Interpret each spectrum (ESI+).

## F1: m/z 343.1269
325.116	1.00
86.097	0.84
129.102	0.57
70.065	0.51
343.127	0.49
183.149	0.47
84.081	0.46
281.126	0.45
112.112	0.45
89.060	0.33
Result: Tentative composition C16H20N2NaO5+. Elutes at 193 s.
Fragment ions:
343.127 = C16H20N2NaO5+ precursor
325.116 = C16H18N2NaO4+ (loss of H2O)
281.126 = C15H18N2NaO2+ (loss of CH2O3)
129.102 = C6H13N2O+
112.112 = C7H14N+
89.060 = C4H9O2+
86.097 = C5H12N+
84.081 = C5H10N+
70.065 = C4H8N+

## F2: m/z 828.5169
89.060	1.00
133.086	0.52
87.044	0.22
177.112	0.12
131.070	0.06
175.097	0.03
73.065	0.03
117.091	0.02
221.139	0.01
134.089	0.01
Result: [M+NH4]+ of C36H74O19, probably OCCOCCOCCOCCOCCOCCOCCOCCOCCOCCOCCOCCOCCOCCOCCOCCOCCOCCO. Elutes at 203 s.
Candidates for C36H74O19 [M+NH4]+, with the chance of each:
70% OCCOCCOCCOCCOCCOCCOCCOCCOCCOCCOCCOCCOCCOCCOCCOCCOCCOCCO
30% something else
Fragment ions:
177.112 = C8H17O4+ from *CCOCCOCCOCCO
131.070 = C6H11O3+
89.060 = C4H9O2+ from *CCOCCO
87.044 = C4H7O2+

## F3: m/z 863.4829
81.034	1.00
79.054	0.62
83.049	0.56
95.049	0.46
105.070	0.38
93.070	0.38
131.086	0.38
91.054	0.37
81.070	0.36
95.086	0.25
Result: Tentative composition C38H72N4NaO16+. This ion alone may not settle the call. Elutes at 197 s.
Fragment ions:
131.086 = C10H11+
105.070 = C8H9+
95.086 = C7H11+
95.049 = C6H7O+
93.070 = C7H9+
91.054 = C7H7+
83.049 = C5H7O+
81.070 = C6H9+
81.034 = C5H5O+
79.054 = C6H7+

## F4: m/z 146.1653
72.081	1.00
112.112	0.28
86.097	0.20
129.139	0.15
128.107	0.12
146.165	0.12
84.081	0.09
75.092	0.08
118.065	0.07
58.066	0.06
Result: [M+H]+ of C7H19N3, probably spermidine, NCCCCNCCCN. Likely class: Organonitrogen compounds. Elutes at 205 s.
Candidates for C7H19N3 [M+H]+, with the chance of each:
81% spermidine, NCCCCNCCCN
19% something else
Fragment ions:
146.165 = C7H20N3+ precursor
129.139 = C7H17N2+ (loss of NH3)
86.097 = C5H12N+ (loss of C2H8N2)
75.092 = C3H11N2+ (loss of C4H9N)
72.081 = C4H10N+ from *CCCCN
58.066 = C3H8N+ (loss of C4H12N2)

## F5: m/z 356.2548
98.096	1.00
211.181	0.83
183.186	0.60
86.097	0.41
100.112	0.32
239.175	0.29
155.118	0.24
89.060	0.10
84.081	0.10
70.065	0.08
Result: Tentative composition C18H34N3O4+. Elutes at 200 s.
Fragment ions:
239.175 = C13H23N2O2+
211.181 = C12H23N2O+
183.186 = C11H23N2+
155.118 = C8H15N2O+
100.112 = C6H14N+
98.096 = C6H12N+
86.097 = C5H12N+
84.081 = C5H10N+
70.065 = C4H8N+

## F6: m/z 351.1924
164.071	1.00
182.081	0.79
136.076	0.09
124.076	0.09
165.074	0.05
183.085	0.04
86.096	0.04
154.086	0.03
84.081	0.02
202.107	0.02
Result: Fragments with one fitting formula: 136.076 C8H10NO+, 124.076 C7H10NO+. Formula candidates: C18H27N2O5+ (score 0.09, explains 91%). Elutes at 204 s.

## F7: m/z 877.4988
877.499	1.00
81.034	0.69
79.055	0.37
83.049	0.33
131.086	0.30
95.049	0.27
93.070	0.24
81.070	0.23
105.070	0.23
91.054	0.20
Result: Tentatively OCCOCCOCCOCCOCCOCCOCCOCCOCCOCCOCCOCCOCCOCCOCCOCCOCCOCCOCCO (C38H78O20, [M+Na]+). This ion alone may not settle the call. Elutes at 206 s.
Fragment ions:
877.499 = C38H78NaO20+ precursor
131.086 = C10H11+
105.070 = C8H9+
95.049 = C6H7O+
93.070 = C7H9+
91.054 = C7H7+
83.049 = C5H7O+
81.070 = C6H9+
81.034 = C5H5O+
79.055 = C6H7+

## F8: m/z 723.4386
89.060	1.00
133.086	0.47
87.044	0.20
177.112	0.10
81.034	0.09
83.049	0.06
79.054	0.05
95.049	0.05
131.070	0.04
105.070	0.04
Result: [M+H]+ of C32H66O17, probably HO-PEG16-OH, OCCOCCOCCOCCOCCOCCOCCOCCOCCOCCOCCOCCOCCOCCOCCOCCO. A better scan would help confirm this. Elutes at 197 s.
Candidates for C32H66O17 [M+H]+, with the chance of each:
79% HO-PEG16-OH, OCCOCCOCCOCCOCCOCCOCCOCCOCCOCCOCCOCCOCCOCCOCCOCCO
21% something else
Fragment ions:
177.112 = C8H17O4+ from *CCOCCOCCOCCO
131.070 = C6H11O3+
95.049 = C6H7O+
89.060 = C4H9O2+ from *CCOCCO
87.044 = C4H7O2+
83.049 = C5H7O+
81.034 = C5H5O+
79.054 = C6H7+

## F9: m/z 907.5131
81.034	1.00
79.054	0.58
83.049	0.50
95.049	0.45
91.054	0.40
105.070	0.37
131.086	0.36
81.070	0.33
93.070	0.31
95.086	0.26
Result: Fragments with one fitting formula: 131.086 C10H11+, 105.070 C8H9+, 95.086 C7H11+, 95.049 C6H7O+, 93.070 C7H9+, 91.054 C7H7+, 83.049 C5H7O+, 81.070 C6H9+, 81.034 C5H5O+, 79.054 C6H7+. Often a marker: 91.054 (benzyl or tropylium); isomers are possible. Elutes at 201 s.

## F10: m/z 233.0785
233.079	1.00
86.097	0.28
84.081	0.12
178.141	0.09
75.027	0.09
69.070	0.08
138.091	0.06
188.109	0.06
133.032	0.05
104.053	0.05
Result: Fragments with one fitting formula: 86.097 C5H12N+, 84.081 C5H10N+, 69.070 C5H9+. Often a marker: 86.097 (leucine or isoleucine immonium), 84.081 (lysine or pipecolate immonium); isomers are possible. Elutes at 202 s.

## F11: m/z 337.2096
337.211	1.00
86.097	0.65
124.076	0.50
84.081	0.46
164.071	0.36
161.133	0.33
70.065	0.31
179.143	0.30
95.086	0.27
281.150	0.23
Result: Tentative composition C16H30N2NaO4+. This ion alone may not settle the call. Elutes at 195 s.
Fragment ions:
337.211 = C16H30N2NaO4+ precursor
179.143 = C12H19O+
164.071 = C9H10NO2+
161.133 = C12H17+
124.076 = C7H10NO+
95.086 = C7H11+
86.097 = C5H12N+
84.081 = C5H10N+
70.065 = C4H8N+

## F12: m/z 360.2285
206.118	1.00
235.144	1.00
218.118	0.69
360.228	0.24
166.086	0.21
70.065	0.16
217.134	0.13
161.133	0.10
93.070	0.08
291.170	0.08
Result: Tentative composition C20H30N3O3+. Elutes at 203 s.
Fragment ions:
360.228 = C20H30N3O3+ precursor
291.170 = C16H23N2O3+ (loss of C4H7N)
235.144 = C13H19N2O2+
218.118 = C13H16NO2+
217.134 = C13H17N2O+
206.118 = C12H16NO2+
166.086 = C9H12NO2+
161.133 = C12H17+
93.070 = C7H9+
70.065 = C4H8N+

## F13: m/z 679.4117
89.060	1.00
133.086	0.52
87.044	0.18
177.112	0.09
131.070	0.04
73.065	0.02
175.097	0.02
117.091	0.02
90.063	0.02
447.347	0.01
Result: [M+H]+ of C30H62O16, probably HO-PEG15-OH, OCCOCCOCCOCCOCCOCCOCCOCCOCCOCCOCCOCCOCCOCCOCCO. Elutes at 192 s.
Candidates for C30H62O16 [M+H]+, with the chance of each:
86% HO-PEG15-OH, OCCOCCOCCOCCOCCOCCOCCOCCOCCOCCOCCOCCOCCOCCOCCO
14% something else
Fragment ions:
177.112 = C8H17O4+ from *CCOCCOCCOCCO
89.060 = C4H9O2+ from *CCOCCO
87.044 = C4H7O2+

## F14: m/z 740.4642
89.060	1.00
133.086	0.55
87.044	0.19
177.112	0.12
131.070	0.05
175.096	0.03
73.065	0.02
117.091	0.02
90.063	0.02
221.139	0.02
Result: [M+NH4]+ of C32H66O17, probably HO-PEG16-OH, OCCOCCOCCOCCOCCOCCOCCOCCOCCOCCOCCOCCOCCOCCOCCOCCO. Elutes at 196 s.
Candidates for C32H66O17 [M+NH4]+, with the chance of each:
84% HO-PEG16-OH, OCCOCCOCCOCCOCCOCCOCCOCCOCCOCCOCCOCCOCCOCCOCCOCCO
16% something else
Fragment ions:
177.112 = C8H17O4+ from *CCOCCOCCOCCO
131.070 = C6H11O3+
89.060 = C4H9O2+ from *CCOCCO
87.044 = C4H7O2+

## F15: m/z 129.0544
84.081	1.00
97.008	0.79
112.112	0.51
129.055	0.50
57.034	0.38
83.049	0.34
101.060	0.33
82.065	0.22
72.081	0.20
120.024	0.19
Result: Neutral losses: CO to 101.060, CH2O2 to 83.049. Fragments with one fitting formula: 101.060 C5H9O2+, 83.049 C5H7O+, 57.034 C3H5O+. Elutes at 195 s.

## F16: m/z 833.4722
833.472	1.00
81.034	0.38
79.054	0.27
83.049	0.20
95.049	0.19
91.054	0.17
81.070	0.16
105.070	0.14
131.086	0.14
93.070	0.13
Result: Tentatively OCCOCCOCCOCCOCCOCCOCCOCCOCCOCCOCCOCCOCCOCCOCCOCCOCCOCCO (C36H74O19, [M+Na]+). Likely class: Organooxygen compounds. This ion alone may not settle the call. Elutes at 203 s.
Fragment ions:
833.472 = C36H74NaO19+ precursor
131.086 = C10H11+
105.070 = C8H9+
95.049 = C6H7O+
93.070 = C7H9+
91.054 = C7H7+
83.049 = C5H7O+
81.070 = C6H9+
81.034 = C5H5O+
79.054 = C6H7+

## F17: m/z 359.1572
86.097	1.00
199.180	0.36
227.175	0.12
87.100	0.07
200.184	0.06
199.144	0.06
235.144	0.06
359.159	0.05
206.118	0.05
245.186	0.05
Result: Ion C17H24N2NaO5+, likely [M+Na]+ of C17H24N2O5; structure open. Elutes at 199 s.
Fragment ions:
359.159 = C17H24N2NaO5+ precursor
235.144 = C13H19N2O2+
206.118 = C12H16NO2+
199.144 = C10H19N2O2+
86.097 = C5H12N+

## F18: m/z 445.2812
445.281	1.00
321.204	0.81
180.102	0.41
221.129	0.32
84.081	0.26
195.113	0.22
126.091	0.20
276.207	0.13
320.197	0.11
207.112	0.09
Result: Fragments with one fitting formula: 126.091 C7H12NO+, 84.081 C5H10N+. Often a marker: 84.081 (lysine or pipecolate immonium); isomers are possible. Formula candidates: C24H37N4O4+ (score 0.10, explains 97%). Elutes at 194 s.

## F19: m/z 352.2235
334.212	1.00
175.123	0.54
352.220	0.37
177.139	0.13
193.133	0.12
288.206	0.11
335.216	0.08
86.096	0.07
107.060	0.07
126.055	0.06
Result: Ion C18H30N3O4+, likely [M+H]+ of C18H29N3O4; structure open. Elutes at 200 s.
Fragment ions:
352.220 = C18H30N3O4+ precursor
334.212 = C18H28N3O3+ (loss of H2O)
288.206 = C17H26N3O+ (loss of CH2O2 + H2O)
193.133 = C11H17N2O+
177.139 = C11H17N2+
175.123 = C11H15N2+
126.055 = C6H8NO2+
107.060 = C6H7N2+
86.096 = C5H12N+

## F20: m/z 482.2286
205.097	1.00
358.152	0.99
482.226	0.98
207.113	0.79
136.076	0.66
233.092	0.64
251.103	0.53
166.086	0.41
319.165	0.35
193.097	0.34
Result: Fragments with one fitting formula: 136.076 C8H10NO+. Often a marker: 136.076 (tyrosine immonium); isomers are possible. Formula candidates: C26H32N3O6+ (score 0.26, explains 100%). Elutes at 193 s.

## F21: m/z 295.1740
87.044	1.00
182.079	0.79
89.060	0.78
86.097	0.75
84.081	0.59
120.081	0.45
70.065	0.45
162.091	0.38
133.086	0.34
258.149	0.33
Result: Fragments with one fitting formula: 89.060 C4H9O2+, 87.044 C4H7O2+, 86.097 C5H12N+, 84.081 C5H10N+, 70.065 C4H8N+. Often a marker: 89.060 (polyethylene glycol unit), 86.097 (leucine or isoleucine immonium), 84.081 (lysine or pipecolate immonium); isomers are possible. Elutes at 196 s.

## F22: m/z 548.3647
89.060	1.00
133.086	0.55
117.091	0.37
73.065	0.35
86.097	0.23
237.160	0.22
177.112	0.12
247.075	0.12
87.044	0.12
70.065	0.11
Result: The ion is C24H54NO12+. A better scan would help confirm this. Elutes at 202 s.
Fragment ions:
177.112 = C8H17O4+
117.091 = C6H13O2+
89.060 = C4H9O2+
87.044 = C4H7O2+
73.065 = C4H9O+

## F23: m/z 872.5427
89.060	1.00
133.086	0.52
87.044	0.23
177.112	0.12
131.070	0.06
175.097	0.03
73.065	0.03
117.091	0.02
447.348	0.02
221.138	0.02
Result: [M+NH4]+ of C38H78O20, probably OCCOCCOCCOCCOCCOCCOCCOCCOCCOCCOCCOCCOCCOCCOCCOCCOCCOCCOCCO. Likely class: Organooxygen compounds. Elutes at 206 s.
Candidates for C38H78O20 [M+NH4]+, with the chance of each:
73% OCCOCCOCCOCCOCCOCCOCCOCCOCCOCCOCCOCCOCCOCCOCCOCCOCCOCCOCCO
27% something else
Fragment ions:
177.112 = C8H17O4+ from *CCOCCOCCOCCO
131.070 = C6H11O3+
89.060 = C4H9O2+ from *CCOCCO
87.044 = C4H7O2+

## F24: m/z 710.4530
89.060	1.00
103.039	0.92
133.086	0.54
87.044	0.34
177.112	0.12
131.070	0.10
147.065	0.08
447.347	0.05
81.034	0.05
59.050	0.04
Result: Ion C31H68NO16+, likely [M+NH4]+ of C31H64O16; structure open. Elutes at 192 s.
Candidates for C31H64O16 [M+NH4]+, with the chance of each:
15% COCCOCCOCCOCCOCCOCCOCCOCCOCCOCCOCCOCCOCCOCCOCCO
3% OCCOCCOCCOCCOCCOCCOCCCOCCOCCOCCOCCOCCOCCOCCOCCO (in silico)
3% CC(COCCOCCOCCOCCOCCOCCOCCO)OCCOCCOCCOCCOCCOCCOCCO (in silico)
3% OCCOCCOCCOCCOCCOCCOCCOCCCOCCOCCOCCOCCOCCOCCOCCO (in silico)
76% something else
Fragment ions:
177.112 = C8H17O4+
147.065 = C6H11O4+
131.070 = C6H11O3+
103.039 = C4H7O3+
89.060 = C4H9O2+
87.044 = C4H7O2+
81.034 = C5H5O+
59.050 = C3H7O+

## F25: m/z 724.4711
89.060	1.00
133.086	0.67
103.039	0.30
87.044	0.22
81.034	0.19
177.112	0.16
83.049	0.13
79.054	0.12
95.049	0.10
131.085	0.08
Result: Tentative composition C32H70NO16+. Elutes at 193 s.
Candidates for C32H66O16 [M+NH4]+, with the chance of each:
8% OCCOCCOCCOCCOCCOCCOCCOCCCCOCCOCCOCCOCCOCCOCCOCCO (in silico)
7% CCOCCOCCOCCOCCOCCOCCOCCOCCOCCOCCOCCOCCOCCOCCOCCO
85% something else
Fragment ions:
177.112 = C8H17O4+
131.085 = C10H11+
103.039 = C4H7O3+
95.049 = C6H7O+
89.060 = C4H9O2+
87.044 = C4H7O2+
83.049 = C5H7O+
81.034 = C5H5O+
79.054 = C6H7+

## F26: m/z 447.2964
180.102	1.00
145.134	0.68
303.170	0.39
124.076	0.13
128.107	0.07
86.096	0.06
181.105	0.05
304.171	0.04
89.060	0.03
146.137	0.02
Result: Fragments with one fitting formula: 145.134 C7H17N2O+, 128.107 C7H14NO+, 124.076 C7H10NO+, 86.096 C5H12N+. Formula candidates: C24H39N4O4+ (score 0.41, explains 92%). Elutes at 210 s.

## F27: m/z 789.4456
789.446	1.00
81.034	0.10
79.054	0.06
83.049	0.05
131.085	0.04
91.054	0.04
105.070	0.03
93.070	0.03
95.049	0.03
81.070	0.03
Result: [M+Na]+ of C34H70O18, probably HO-PEG17-OH, OCCOCCOCCOCCOCCOCCOCCOCCOCCOCCOCCOCCOCCOCCOCCOCCOCCO. This ion alone may not settle the call. Elutes at 199 s.
Fragment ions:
789.446 = C34H70NaO18+ precursor
131.085 = C10H11+
105.070 = C8H9+
95.049 = C6H7O+
93.070 = C7H9+
91.054 = C7H7+
83.049 = C5H7O+
81.070 = C6H9+
81.034 = C5H5O+
79.054 = C6H7+

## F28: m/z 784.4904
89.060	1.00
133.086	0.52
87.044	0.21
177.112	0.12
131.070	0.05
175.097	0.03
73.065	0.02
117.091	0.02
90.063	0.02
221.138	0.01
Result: [M+NH4]+ of C34H70O18, probably HO-PEG17-OH, OCCOCCOCCOCCOCCOCCOCCOCCOCCOCCOCCOCCOCCOCCOCCOCCOCCO. Elutes at 199 s.
Candidates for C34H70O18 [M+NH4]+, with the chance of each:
87% HO-PEG17-OH, OCCOCCOCCOCCOCCOCCOCCOCCOCCOCCOCCOCCOCCOCCOCCOCCOCCO
13% something else
Fragment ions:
177.112 = C8H17O4+ from *CCOCCOCCOCCO
131.070 = C6H11O3+
89.060 = C4H9O2+ from *CCOCCO
87.044 = C4H7O2+

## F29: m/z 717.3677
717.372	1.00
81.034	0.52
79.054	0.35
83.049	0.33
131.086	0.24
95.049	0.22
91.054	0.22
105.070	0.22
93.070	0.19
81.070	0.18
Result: Fragments with one fitting formula: 131.086 C10H11+, 105.070 C8H9+, 95.049 C6H7O+, 93.070 C7H9+, 91.054 C7H7+, 83.049 C5H7O+, 81.070 C6H9+, 81.034 C5H5O+, 79.054 C6H7+. Often a marker: 91.054 (benzyl or tropylium); isomers are possible. Elutes at 193 s.

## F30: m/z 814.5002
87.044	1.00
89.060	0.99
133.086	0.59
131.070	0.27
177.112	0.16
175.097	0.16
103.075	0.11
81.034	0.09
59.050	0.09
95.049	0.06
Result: Ion C35H76NO19+, likely [M+NH4]+ of C35H72O19; structure open. A better scan would help confirm this. Elutes at 203 s.
Candidates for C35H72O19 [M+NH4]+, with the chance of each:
6% OCCOCCOCCOCCOCCOCCOCCOCCOCCOCCOCCOCCOCCOCCOCCOCCOCC(O)CO (in silico)
4% OCCOCCOCCOCCOCC(COCCOCCOCCO)(COCCOCCOCCOCCO)COCCOCCOCCOCCO
90% something else
Fragment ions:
177.112 = C8H17O4+
175.097 = C8H15O4+
131.070 = C6H11O3+
103.075 = C5H11O2+
95.049 = C6H7O+
89.060 = C4H9O2+
87.044 = C4H7O2+
81.034 = C5H5O+
59.050 = C3H7O+

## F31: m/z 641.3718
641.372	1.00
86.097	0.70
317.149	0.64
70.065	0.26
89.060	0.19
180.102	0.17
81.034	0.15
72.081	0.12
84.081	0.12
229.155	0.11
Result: Fragments with one fitting formula: 89.060 C4H9O2+, 86.097 C5H12N+, 84.081 C5H10N+, 81.034 C5H5O+, 72.081 C4H10N+, 70.065 C4H8N+. Often a marker: 89.060 (polyethylene glycol unit), 86.097 (leucine or isoleucine immonium), 84.081 (lysine or pipecolate immonium); isomers are possible. Elutes at 206 s.

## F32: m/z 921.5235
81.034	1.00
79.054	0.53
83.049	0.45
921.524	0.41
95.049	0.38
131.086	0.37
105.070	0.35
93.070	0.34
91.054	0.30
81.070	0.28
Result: Fragments with one fitting formula: 131.086 C10H11+, 105.070 C8H9+, 95.049 C6H7O+, 93.070 C7H9+, 91.054 C7H7+, 83.049 C5H7O+, 81.070 C6H9+, 81.034 C5H5O+, 79.054 C6H7+. Often a marker: 91.054 (benzyl or tropylium); isomers are possible. Elutes at 210 s.

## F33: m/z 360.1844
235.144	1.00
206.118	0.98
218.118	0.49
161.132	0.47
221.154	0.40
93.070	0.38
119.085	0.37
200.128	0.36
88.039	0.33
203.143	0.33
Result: Ion C17H30NO5S+, likely [M+H]+ of C17H29NO5S; structure open. A better scan would help confirm this. Elutes at 208 s.
Fragment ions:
221.154 = C14H21O2+
206.118 = C12H16NO2+
203.143 = C14H19O+
200.128 = C10H18NO3+
161.132 = C12H17+
119.085 = C9H11+
93.070 = C7H9+
88.039 = C3H6NO2+

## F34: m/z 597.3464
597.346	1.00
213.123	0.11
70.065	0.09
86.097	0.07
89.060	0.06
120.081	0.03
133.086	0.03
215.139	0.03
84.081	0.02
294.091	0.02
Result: Fragments with one fitting formula: 120.081 C8H10N+, 89.060 C4H9O2+, 86.097 C5H12N+, 84.081 C5H10N+, 70.065 C4H8N+. Often a marker: 120.081 (phenylalanine immonium), 89.060 (polyethylene glycol unit), 86.097 (leucine or isoleucine immonium); isomers are possible. Elutes at 201 s.

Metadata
Species: Homo sapiens
Acquired on: Q Exactive
Study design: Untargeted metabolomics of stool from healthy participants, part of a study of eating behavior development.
Material: stool
Extract: ethanol-water (9:1)
Method: C18 RP-UHPLC, Q Exactive, positive mode
Clinical group: healthy
Project: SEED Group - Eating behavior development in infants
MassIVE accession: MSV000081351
